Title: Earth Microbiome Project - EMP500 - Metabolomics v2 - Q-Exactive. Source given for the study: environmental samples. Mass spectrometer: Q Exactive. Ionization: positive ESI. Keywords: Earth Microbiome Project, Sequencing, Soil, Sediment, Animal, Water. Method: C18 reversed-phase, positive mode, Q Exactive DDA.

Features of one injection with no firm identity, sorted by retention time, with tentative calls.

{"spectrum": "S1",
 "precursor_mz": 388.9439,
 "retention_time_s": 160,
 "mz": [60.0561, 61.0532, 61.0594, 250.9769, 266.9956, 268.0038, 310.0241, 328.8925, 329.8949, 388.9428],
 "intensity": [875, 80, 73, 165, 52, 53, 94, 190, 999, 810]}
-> Ion formula C11H12Br2N5O+; adduct and structure open. What was isolated is the M+1 isotope of that ion.

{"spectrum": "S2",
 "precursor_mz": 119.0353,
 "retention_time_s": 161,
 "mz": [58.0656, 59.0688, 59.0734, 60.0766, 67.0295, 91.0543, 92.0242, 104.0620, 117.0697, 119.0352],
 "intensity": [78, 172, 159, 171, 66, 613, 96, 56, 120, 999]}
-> Ion formula probably C5H3N4+. This ion alone may not settle the call.

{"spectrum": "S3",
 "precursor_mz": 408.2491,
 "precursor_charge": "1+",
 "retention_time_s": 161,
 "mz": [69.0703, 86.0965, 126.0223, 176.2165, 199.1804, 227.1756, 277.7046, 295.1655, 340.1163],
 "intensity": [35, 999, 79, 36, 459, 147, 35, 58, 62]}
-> Tentatively Ile-Ile-Tyr, CCC(C)C(N)C(=O)NC(C(=O)NC(Cc1ccc(O)cc1)C(=O)O)C(C)CC or a related isomer (C21H33N3O5, [M+H]+). Class: Polypeptides. Estimated probability 0.53.
Peak assignments: 86.0965 C5H12N+ | 199.1804 C11H23N2O+ | 227.1756 C12H23N2O2+ | 295.1655 C15H23N2O4+
Ranked candidates for C21H33N3O5 [M+H]+: 0.14 Ile-Ile-Tyr, CCC(C)C(N)C(=O)NC(C(=O)NC(Cc1ccc(O)cc1)C(=O)O)C(C)CC | 0.08 Ile-Leu-Tyr, CCC(C)C(N)C(=O)NC(CC(C)C)C(=O)NC(Cc1ccc(O)cc1)C(=O)O | 0.06 Leu-Leu-Tyr, CC(C)CC(N)C(=O)NC(CC(C)C)C(=O)NC(Cc1ccc(O)cc1)C(=O)O | 0.06 Leu-Ile-Tyr, CCC(C)C(NC(=O)C(N)CC(C)C)C(=O)NC(Cc1ccc(O)cc1)C(=O)O | 0.66 not listed

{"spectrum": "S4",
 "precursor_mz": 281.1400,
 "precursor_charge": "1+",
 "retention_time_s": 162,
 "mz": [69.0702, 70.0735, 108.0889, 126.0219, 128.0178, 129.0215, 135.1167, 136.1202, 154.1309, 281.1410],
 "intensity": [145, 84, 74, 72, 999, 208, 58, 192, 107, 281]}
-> Fragments with one fitting formula: 69.0702 C5H9+. No formula scored well. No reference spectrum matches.

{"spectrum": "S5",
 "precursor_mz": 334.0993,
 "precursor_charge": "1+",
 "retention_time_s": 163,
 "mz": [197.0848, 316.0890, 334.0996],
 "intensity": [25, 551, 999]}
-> Losses from the precursor: H2O to 316.0890. Candidate ion formulas, none certain: C16H14F2N3O3+ 0.11. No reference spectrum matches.

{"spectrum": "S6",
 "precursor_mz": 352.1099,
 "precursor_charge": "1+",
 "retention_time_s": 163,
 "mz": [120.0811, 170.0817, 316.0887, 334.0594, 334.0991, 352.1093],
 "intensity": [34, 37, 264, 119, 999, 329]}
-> Losses from the precursor: H2O to 334.0991, 2 H2O to 316.0887. Candidate ion formulas, none certain: C16H16F2N3O4+ 0.09. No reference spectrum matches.

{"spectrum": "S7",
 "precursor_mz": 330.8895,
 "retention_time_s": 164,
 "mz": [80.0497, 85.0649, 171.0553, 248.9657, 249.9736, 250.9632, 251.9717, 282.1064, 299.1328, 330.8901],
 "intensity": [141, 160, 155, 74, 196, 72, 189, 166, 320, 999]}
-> Reads as inorganic or metal-containing ion. This scan alone may not settle the call. Estimated probability 0.78.

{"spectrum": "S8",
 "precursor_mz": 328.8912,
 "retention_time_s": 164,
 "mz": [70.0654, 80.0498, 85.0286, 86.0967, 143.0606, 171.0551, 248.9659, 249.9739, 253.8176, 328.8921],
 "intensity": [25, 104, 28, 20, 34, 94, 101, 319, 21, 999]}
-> Fragments with one fitting formula: 86.0967 C5H12N+, 85.0286 C4H5O2+, 80.0498 C5H6N+, 70.0654 C4H8N+. No formula scored well. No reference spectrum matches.

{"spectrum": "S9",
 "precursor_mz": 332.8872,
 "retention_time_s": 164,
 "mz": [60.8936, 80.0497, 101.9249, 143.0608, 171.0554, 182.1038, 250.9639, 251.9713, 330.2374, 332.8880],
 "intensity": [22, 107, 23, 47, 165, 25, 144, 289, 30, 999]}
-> Reads as inorganic or metal-containing ion. This scan alone may not settle the call. Estimated probability 0.58.

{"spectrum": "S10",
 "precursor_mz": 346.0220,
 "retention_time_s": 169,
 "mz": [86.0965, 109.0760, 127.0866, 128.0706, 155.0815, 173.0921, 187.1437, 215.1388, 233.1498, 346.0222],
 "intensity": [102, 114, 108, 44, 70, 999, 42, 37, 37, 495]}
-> Fragments with one fitting formula: 127.0866 C6H11N2O+, 109.0760 C6H9N2+, 86.0965 C5H12N+. No formula scored well. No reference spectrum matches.

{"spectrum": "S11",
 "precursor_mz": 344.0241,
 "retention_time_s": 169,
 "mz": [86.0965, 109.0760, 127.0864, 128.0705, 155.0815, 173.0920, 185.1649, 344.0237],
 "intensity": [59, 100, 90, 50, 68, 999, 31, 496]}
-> Tentatively manzacidin A, CC1(COC(=O)c2cc(Br)c[nH]2)CC(C(=O)O)N=CN1 (C12H14BrN3O4, [M+H]+). Estimated probability 0.66.
Peak assignments: 86.0965 C5H12N+ | 109.0760 C6H9N2+ | 127.0864 C6H11N2O+ | 128.0705 C6H10NO2+ | 155.0815 C7H11N2O2+ | 173.0920 C7H13N2O3+ | 344.0237 precursor
Ranked candidates for C12H14BrN3O4 [M+H]+: 0.66 manzacidin A, CC1(COC(=O)c2cc(Br)c[nH]2)CC(C(=O)O)N=CN1 | 0.04 CC1(COC(=O)c2ccc(Br)[nH]2)CC(C(=O)O)N=CN1 | 0.30 not listed

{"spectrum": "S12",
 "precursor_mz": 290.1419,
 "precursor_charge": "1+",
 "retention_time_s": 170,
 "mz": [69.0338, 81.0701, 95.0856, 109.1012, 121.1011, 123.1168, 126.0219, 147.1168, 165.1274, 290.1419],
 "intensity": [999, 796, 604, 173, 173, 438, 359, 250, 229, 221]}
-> Likely formula C13H23NO4S ([M+H]+, ion C13H24NO4S+). Estimated probability 0.85.
Peak assignments: 69.0338 C4H5O+ | 81.0701 C6H9+ | 95.0856 C7H11+ | 109.1012 C8H13+ | 126.0219 C2H8NO3S+ | 147.1168 C11H15+ | 165.1274 C11H17O+ | 290.1419 precursor

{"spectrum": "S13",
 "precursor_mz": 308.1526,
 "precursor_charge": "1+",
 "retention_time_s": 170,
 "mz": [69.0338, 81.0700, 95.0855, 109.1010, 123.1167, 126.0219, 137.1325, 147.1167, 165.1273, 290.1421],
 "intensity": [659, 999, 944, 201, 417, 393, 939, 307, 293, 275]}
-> A weak lead: FA 11:1;O amide of taurine, C13H25NO5S, [M+H]+. Estimated probability 0.53.
Peak assignments: 69.0338 C4H5O+ | 81.0700 C6H9+ | 95.0855 C7H11+ | 109.1010 C8H13+ | 126.0219 C2H8NO3S+ | 137.1325 C10H17+ | 147.1167 C11H15+ | 165.1273 C11H17O+ | 290.1421 C13H24NO4S+ loss of H2O

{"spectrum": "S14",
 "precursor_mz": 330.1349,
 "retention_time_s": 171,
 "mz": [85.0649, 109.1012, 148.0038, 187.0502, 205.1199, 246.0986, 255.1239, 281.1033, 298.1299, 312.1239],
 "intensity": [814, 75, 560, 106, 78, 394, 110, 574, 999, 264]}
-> Ion formula C13H25NNaO5S+; adduct and structure open. This scan alone may not settle the call.

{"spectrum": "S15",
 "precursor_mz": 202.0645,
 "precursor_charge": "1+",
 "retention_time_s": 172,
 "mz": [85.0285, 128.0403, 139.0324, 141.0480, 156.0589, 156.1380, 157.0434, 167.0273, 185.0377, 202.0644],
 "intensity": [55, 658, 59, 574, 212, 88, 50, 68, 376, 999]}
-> Tentatively Ovothiol A, Cn1cnc(S)c1CC(N)C(=O)O (C7H11N3O2S, [M+H]+). Estimated probability 0.54.
Peak assignments: 85.0285 C4H5O2+ | 139.0324 C6H7N2S+ loss of CH5NO2 | 141.0480 C6H9N2S+ loss of CH3NO2 | 156.0589 C6H10N3S+ loss of CH2O2 | 157.0434 C6H9N2OS+ loss of CH3NO | 167.0273 C7H7N2OS+ loss of H2O + NH3 | 185.0377 C7H9N2O2S+ loss of NH3 | 202.0644 precursor
Ranked candidates for C7H11N3O2S [M+H]+: 0.54 Ovothiol A, Cn1cnc(S)c1CC(N)C(=O)O | 0.09 Cn1cnc(CC(N)C(=O)O)c1S | 0.05 Cn1c(CC(N)C(=O)O)c[nH]c1=S | 0.32 not listed

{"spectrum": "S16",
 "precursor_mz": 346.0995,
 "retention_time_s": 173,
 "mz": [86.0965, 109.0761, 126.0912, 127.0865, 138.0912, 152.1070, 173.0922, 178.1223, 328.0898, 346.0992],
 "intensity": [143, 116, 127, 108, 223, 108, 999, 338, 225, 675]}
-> Losses from the precursor: H2O to 328.0898. Candidate ion formulas, none certain: C11H16N5O8+ 0.84. Top candidate: [M+H]+ of C11H15N5O8. Assuming C11H16N5O8+: fragment formulas: 328.0898 C11H14N5O7+, 173.0922 C7H13N2O3+, 152.1070 C9H14NO+, 138.0912 C8H12NO+, 127.0865 C6H11N2O+, 126.0912 C7H12NO+, 109.0761 C6H9N2+, 86.0965 C5H12N+. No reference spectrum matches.

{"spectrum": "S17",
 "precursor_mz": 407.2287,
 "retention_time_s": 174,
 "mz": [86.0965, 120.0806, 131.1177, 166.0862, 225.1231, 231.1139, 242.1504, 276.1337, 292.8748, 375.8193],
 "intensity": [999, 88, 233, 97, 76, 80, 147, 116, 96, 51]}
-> Tentatively Leu-Gln-Phe, CC(C)CC(N)C(=O)NC(CCC(N)=O)C(=O)NC(Cc1ccccc1)C(=O)O or a related isomer (C20H30N4O5, [M+H]+). Estimated probability 0.51.
Peak assignments: 86.0965 C5H12N+ | 120.0806 C8H10N+ | 131.1177 C6H15N2O+ | 166.0862 C9H12NO2+ | 225.1231 C11H17N2O3+ | 242.1504 C11H20N3O3+ | 276.1337 C14H18N3O3+
Ranked candidates for C20H30N4O5 [M+H]+: 0.30 Ile-Gln-Phe, CCC(C)C(N)C(=O)NC(CCC(N)=O)C(=O)NC(Cc1ccccc1)C(=O)O | 0.11 Leu-Gln-Phe, CC(C)CC(N)C(=O)NC(CCC(N)=O)C(=O)NC(Cc1ccccc1)C(=O)O | 0.59 not listed

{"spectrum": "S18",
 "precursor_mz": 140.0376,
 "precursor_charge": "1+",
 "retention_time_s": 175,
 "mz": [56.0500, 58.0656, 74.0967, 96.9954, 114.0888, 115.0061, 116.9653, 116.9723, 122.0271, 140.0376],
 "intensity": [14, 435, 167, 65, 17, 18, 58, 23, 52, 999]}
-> Likely N-Methyltaurine, CNCCS(=O)(=O)O (C3H9NO3S, [M+H]+). Class: Organic sulfonic acids and derivatives. Estimated probability 0.77.
Peak assignments: 58.0656 C3H8N+ loss of H2O3S | 96.9954 CH5O3S+ loss of C2H5N | 122.0271 C3H8NO2S+ loss of H2O | 140.0376 precursor
Ranked candidates for C3H9NO3S [M+H]+: 0.77 N-Methyltaurine, CNCCS(=O)(=O)O | 0.23 not listed

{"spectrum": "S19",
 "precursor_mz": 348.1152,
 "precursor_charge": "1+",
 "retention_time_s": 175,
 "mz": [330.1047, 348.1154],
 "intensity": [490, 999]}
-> Ion formula probably C17H16F2N3O3+. Estimated probability 0.55.
Peak assignments: 330.1047 C17H14F2N3O2+ loss of H2O | 348.1154 precursor

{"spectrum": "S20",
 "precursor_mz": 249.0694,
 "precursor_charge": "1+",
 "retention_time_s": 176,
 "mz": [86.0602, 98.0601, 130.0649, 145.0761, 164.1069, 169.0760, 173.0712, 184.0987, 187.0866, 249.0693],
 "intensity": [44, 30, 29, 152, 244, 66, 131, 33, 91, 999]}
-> Likely formula C12H12N2O2S ([M+H]+, ion C12H13N2O2S+). This scan alone may not settle the call. Estimated probability 0.75.
Peak assignments: 86.0602 C4H8NO+ | 98.0601 C5H8NO+ | 130.0649 C9H8N+ | 145.0761 C9H9N2+ | 169.0760 C11H9N2+ loss of CH4O2S | 173.0712 C10H9N2O+ loss of C2H4OS | 184.0987 C12H12N2+• | 187.0866 C11H11N2O+ loss of CH2OS | 249.0693 precursor

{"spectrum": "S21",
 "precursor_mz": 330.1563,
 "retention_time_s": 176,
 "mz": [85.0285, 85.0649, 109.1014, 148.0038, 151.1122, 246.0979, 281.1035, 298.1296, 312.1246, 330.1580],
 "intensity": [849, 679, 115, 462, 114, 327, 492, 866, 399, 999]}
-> Losses from the precursor: CH4O to 298.1296. Fragments with one fitting formula: 151.1122 C10H15O+, 109.1014 C8H13+, 85.0649 C5H9O+, 85.0285 C4H5O2+. No formula scored well. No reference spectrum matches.

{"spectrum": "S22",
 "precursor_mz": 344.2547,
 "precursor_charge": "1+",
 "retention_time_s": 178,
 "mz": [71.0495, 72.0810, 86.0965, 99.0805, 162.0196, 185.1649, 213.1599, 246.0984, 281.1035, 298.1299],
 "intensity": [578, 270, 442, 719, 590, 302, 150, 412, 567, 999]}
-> Ion formula C17H34N3O4+; adduct and structure open. This scan alone may not settle the call.

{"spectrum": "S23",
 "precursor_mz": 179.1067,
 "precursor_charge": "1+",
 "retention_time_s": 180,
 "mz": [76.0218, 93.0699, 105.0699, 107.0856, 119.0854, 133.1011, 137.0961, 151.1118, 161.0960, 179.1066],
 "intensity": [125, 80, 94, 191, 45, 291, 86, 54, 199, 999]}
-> Likely formula C11H14O2 ([M+H]+, ion C11H15O2+). Estimated probability 0.74.
Peak assignments: 93.0699 C7H9+ loss of C4H6O2 | 105.0699 C8H9+ loss of C3H6O2 | 107.0856 C8H11+ loss of C3H4O2 | 119.0854 C9H11+ loss of C2H4O2 | 137.0961 C9H13O+ loss of C2H2O | 151.1118 C10H15O+ loss of CO | 161.0960 C11H13O+ loss of H2O | 179.1066 precursor
Ranked candidates: 0.19 Loliolide, CC1(C)CC(O)CC2(C)OC(=O)C=C12 as [M+H-H2O]+ | 0.04 4a,7-dimethyl-6,8a-dihydro-5H-chromen-2-one, CC1=CC2OC(=O)C=CC2(C)CC1 as [M+H]+ | 0.77 not listed

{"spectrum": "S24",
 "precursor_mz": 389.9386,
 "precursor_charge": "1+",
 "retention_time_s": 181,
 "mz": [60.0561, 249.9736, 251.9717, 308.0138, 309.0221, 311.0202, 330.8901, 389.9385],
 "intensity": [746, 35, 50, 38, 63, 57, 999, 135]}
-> Candidate ion formulas, none certain: C11H9BrN3O6S+ 0.11. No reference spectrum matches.

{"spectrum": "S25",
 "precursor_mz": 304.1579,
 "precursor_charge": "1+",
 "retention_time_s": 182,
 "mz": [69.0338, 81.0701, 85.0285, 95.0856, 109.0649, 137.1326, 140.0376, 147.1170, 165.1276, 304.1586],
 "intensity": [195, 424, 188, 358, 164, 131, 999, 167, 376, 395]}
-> Ion formula probably C14H26NO4S+. Estimated probability 0.79.
Peak assignments: 69.0338 C4H5O+ | 81.0701 C6H9+ | 85.0285 C4H5O2+ | 95.0856 C7H11+ | 109.0649 C7H9O+ | 137.1326 C10H17+ | 140.0376 C3H10NO3S+ | 147.1170 C11H15+ | 165.1276 C11H17O+ | 304.1586 precursor

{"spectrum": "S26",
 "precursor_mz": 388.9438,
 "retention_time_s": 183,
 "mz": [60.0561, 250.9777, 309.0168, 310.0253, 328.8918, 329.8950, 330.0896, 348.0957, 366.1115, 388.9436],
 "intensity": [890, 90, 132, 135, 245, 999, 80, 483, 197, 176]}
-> Ion formula C11H12Br2N5O+; adduct and structure open. What was isolated is the M+1 isotope of that ion.

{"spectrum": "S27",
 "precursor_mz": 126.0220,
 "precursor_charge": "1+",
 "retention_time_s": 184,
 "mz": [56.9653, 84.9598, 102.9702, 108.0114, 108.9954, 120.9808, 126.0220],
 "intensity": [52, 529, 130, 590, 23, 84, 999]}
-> [M+H]+ of C2H7NO3S: Taurine, NCCS(=O)(=O)O, or an isomer much like it.

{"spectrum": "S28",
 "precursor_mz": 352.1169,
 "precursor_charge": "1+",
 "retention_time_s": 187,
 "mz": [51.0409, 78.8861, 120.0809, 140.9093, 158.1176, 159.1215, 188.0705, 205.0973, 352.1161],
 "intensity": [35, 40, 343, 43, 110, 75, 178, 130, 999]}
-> Candidate ion formulas, none certain: C12H22N3O7S+ 0.53. Top candidate: [M+H]+ of C12H21N3O7S. Assuming C12H22N3O7S+: assigned ions: 205.0973 C11H13N2O2+, 188.0705 C11H10NO2+, 158.1176 C8H16NO2+, 120.0809 C8H10N+. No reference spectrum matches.

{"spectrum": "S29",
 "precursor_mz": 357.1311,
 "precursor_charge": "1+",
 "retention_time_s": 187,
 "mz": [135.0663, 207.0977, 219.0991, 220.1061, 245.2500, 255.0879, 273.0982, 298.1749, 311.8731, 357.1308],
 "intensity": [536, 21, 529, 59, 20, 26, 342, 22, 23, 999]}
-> Fragments with one fitting formula: 135.0663 C6H7N4+. Candidate ion formulas, none certain: C16H17N6O4+ 0.10. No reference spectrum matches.

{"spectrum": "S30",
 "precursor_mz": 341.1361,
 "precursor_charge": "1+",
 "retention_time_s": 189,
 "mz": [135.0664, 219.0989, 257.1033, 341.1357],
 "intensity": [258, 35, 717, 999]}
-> Likely formula C16H16N6O3 ([M+H]+, ion C16H17N6O3+). Estimated probability 0.74.
Peak assignments: 135.0664 C6H7N4+ | 219.0989 C9H11N6O+ | 257.1033 C13H13N4O2+ loss of C3H4N2O | 341.1357 precursor
Ranked candidates for C16H16N6O3 [M+H]+: 0.25 clathridimine, CN1C(=N)NC(=Nc2nc(Cc3ccc4c(c3)OCO4)cn2C)C1=O | 0.05 Cc1noc(CNc2ncc(Cc3ccc4c(c3)OCO4)c(N)n2)n1 (in silico) | 0.70 not listed

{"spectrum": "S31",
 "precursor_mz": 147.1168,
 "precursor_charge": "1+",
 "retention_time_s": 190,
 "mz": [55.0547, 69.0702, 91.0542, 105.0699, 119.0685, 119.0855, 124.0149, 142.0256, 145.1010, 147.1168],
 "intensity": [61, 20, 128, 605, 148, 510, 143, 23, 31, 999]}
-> Ion formula C11H15+; adduct and structure open. This scan alone may not settle the call. Estimated probability 0.98.
Peak assignments: 55.0547 C4H7+ loss of C7H8 | 91.0542 C7H7+ loss of C4H8 | 105.0699 C8H9+ loss of C3H6 | 119.0855 C9H11+ loss of C2H4 | 147.1168 precursor

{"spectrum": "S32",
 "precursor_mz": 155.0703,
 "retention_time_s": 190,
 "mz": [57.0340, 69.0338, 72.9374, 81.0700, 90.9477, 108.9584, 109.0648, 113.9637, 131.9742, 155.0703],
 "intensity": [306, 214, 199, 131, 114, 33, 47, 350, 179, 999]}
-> Ion formula C8H11O3+; adduct and structure open. This scan alone may not settle the call.

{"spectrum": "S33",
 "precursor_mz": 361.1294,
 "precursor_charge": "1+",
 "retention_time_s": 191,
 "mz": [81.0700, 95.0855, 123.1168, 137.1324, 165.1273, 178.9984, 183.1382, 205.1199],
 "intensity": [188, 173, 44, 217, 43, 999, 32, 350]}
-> Ion formula probably C19H21O7+. This scan alone may not settle the call. Estimated probability 0.72.
Peak assignments: 81.0700 C6H9+ | 95.0855 C7H11+ | 165.1273 C11H17O+
Ranked candidates for C19H20O7 [M+H]+: 0.10 Curlignan, COC(=O)c1cc(OC)c2c(c1)C(CO)C(c1ccc(O)c(OC)c1)O2 | 0.03 COc1cc(C2Oc3c(OC)cc(C(=O)CO)cc3C2CO)ccc1O (in silico) | 0.87 not listed

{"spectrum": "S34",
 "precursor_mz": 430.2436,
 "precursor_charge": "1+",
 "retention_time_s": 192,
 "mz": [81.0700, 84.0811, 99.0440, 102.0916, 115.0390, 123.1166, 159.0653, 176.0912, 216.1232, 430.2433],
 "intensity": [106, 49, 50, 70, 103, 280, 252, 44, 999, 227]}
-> Likely COC(=O)CCC(=O)OCCN1C(C)(C)CC(OC(=O)CCC(=O)OC)CC1(C)C (C21H35NO8, [M+H]+). Estimated probability 0.78.
Peak assignments: 81.0700 C6H9+ | 84.0811 C5H10N+ tetrahydropyridinium (piperidine type) | 99.0440 C5H7O2+ | 102.0916 C5H12NO+ | 115.0390 C5H7O3+ (*C(=O)CCC(=O)OC) | 159.0653 C7H11O4+ (*CCOC(=O)CCC(=O)OC) | 176.0912 C7H14NO4+ | 216.1232 C10H18NO4+ | 430.2433 precursor
Ranked candidates for C21H35NO8 [M+H]+: 0.78 COC(=O)CCC(=O)OCCN1C(C)(C)CC(OC(=O)CCC(=O)OC)CC1(C)C | 0.22 not listed
